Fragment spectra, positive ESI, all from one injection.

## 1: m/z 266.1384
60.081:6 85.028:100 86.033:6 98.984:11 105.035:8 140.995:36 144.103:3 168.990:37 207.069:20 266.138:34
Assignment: Composition C14H20NO4+; not identified further. Retention 100 s.

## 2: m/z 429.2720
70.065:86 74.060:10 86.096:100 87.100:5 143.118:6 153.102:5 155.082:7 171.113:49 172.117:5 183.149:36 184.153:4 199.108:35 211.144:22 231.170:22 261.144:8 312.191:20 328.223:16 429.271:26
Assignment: C20H37N4O6+; most likely C20H36N4O6 as [M+H]+. No structure assigned. Retention 107 s.
Peak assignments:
- 70.065 C4H8N+
- 74.060 C3H8NO+
- 86.096 C5H12N+
- 143.118 C7H15N2O+
- 153.102 C8H13N2O+
- 155.082 C7H11N2O2+
- 171.113 C8H15N2O2+
- 183.149 C10H19N2O+
- 199.108 C9H15N2O3+
- 211.144 C11H19N2O2+
- 231.170 C11H23N2O3+
- 261.144 C11H21N2O5+
- 312.191 C15H26N3O4+
- 328.223 C16H30N3O4+
- 429.271 precursor
Chance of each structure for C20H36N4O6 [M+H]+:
- 0.08 CC(C)CC(NC(=O)C1CCCN1C(=O)C(N)C(C)O)C(=O)NC(C(=O)O)C(C)C (in silico)
- 0.03 CCC(C)C(NC(=O)C1CCCN1C(=O)C(N)C(C)O)C(=O)NC(C(=O)O)C(C)C (in silico)
- 0.89 none of these

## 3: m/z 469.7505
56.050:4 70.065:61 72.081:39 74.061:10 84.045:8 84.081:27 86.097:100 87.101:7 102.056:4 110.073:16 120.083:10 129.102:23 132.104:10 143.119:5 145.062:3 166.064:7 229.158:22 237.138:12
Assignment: Fragments with one fitting formula: 86.097 C5H12N+, 84.081 C5H10N+, 84.045 C4H6NO+, 74.061 C3H8NO+, 72.081 C4H10N+, 70.065 C4H8N+. Often a marker: 84.081 (lysine or pipecolate immonium), 70.065 (proline immonium); isomers are possible. Retention 111 s.

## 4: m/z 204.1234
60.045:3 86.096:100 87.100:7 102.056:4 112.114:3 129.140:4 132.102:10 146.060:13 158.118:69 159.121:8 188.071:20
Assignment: Composition C9H18NO4+; not identified further. Class: Carboxylic acids and derivatives. This scan alone may not settle the call. Retention 113 s.
Peak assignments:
- 86.096 C5H12N+
- 132.102 C6H14NO2+ (loss of C3H4O2)
- 158.118 C8H16NO2+ (loss of CH2O2)

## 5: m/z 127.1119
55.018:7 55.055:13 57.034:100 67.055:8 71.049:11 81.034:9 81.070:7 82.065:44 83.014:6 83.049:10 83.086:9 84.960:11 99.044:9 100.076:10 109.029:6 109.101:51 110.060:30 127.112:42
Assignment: C8H15O+; most likely C8H14O as [M+H]+. No structure assigned. Retention 113 s.
Peak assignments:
- 55.018 C3H3O+ (loss of C5H12)
- 55.055 C4H7+ (loss of C4H8O)
- 57.034 C3H5O+ (loss of C5H10)
- 67.055 C5H7+ (loss of C3H8O)
- 71.049 C4H7O+ (loss of C4H8)
- 81.070 C6H9+ (loss of C2H6O)
- 83.049 C5H7O+ (loss of C3H8)
- 83.086 C6H11+ (loss of C2H4O)
- 109.101 C8H13+ (loss of H2O)
- 127.112 precursor
Chance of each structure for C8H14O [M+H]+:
- 0.47 octenal, CCCCCC=CC=O
- 0.05 Oct-1-en-3-one, C=CC(=O)CCCCC
- 0.04 5-methylhept-2-enal, CCC(C)CC=CC=O
- 0.03 4-ethylhex-2-enal, CCC(C=CC=O)CC
- 0.41 none of these

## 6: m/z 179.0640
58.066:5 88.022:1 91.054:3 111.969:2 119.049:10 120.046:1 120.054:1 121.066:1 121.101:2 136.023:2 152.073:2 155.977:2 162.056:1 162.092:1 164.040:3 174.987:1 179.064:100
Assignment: Fragments with one fitting formula: 91.054 C7H7+. Often a marker: 91.054 (benzyl or tropylium); isomers are possible. Retention 114 s.

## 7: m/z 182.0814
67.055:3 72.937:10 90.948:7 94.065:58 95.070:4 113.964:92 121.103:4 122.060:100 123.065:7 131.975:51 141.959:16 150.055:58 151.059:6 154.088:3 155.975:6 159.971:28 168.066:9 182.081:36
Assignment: C9H12NO3+; most likely C9H11NO3 as [M+H]+. No structure assigned. Retention 116 s.
Peak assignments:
- 94.065 C6H8N+ (loss of C3H4O3)
- 122.060 C7H8NO+ (loss of C2H4O2)
- 150.055 C8H8NO2+ (loss of CH4O)
- 168.066 C8H10NO3+ (loss of CH2)
- 182.081 precursor

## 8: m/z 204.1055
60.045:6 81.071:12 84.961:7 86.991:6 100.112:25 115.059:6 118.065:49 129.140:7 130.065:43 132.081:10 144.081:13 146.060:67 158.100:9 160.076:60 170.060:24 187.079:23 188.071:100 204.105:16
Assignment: Composition C9H18NO2S+; not identified further. This scan alone may not settle the call. Much of the strong signal is not assigned to this ion. Retention 119 s.

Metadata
Organism: Mus musculus
Acquired on: Q-Exactive
Preparation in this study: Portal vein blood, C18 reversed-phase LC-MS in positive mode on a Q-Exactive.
Sample: material: portal vein blood; method: C18 reversed-phase, positive mode, Q-Exactive; latitude and longitude as deposited: 32.84 N, 117.26 W; medium: high-fat diet; genotype: LDLR knockout; treatment: air (control); time: 4 weeks
Title: Mouse Blood Metabolites
Keywords: Mouse, Blood
